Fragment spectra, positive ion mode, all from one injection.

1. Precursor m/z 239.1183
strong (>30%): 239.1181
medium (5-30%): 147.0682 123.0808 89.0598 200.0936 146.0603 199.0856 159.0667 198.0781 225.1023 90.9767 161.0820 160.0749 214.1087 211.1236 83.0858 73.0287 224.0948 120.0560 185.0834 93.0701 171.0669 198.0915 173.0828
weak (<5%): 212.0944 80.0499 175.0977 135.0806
Best ion formula, uncertain: C15H15N2O+. A better scan would help confirm this. RT = 8.0 min

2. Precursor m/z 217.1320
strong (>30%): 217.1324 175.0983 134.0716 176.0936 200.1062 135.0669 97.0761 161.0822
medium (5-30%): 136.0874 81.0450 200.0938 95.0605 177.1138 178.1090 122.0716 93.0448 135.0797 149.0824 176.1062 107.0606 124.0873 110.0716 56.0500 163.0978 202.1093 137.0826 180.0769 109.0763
Mass differences fit NH3 to 200.1062. Low-mass fragments fit 149.0824 C7H9N4+, 109.0763 C6H9N2+, 107.0606 C6H7N2+, 97.0761 C5H9N2+, 95.0605 C5H7N2+, 93.0448 C5H5N2+, 81.0450 C4H5N2+, 56.0500 C3H6N+. RT = 8.1 min

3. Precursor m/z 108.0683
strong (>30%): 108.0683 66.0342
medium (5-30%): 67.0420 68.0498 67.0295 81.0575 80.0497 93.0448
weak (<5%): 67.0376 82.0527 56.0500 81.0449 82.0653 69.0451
Mass differences fit HCN to 81.0575. Low-mass fragments fit 93.0448 C5H5N2+, 80.0497 C5H6N+, 68.0498 C4H6N+, 67.0295 C3H3N2+, 66.0342 C4H4N+. RT = 8.0 min

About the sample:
Organism: Mus musculus
MS platform: Q Exactive
Study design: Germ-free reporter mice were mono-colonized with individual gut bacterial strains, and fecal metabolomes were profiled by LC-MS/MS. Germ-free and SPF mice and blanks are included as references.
Run details: treatment: mono-colonized with Paraprevotella clara; material: feces
Title: Mono-Colonized GF Reporter Mice
Tags: Germ-free, Mouse
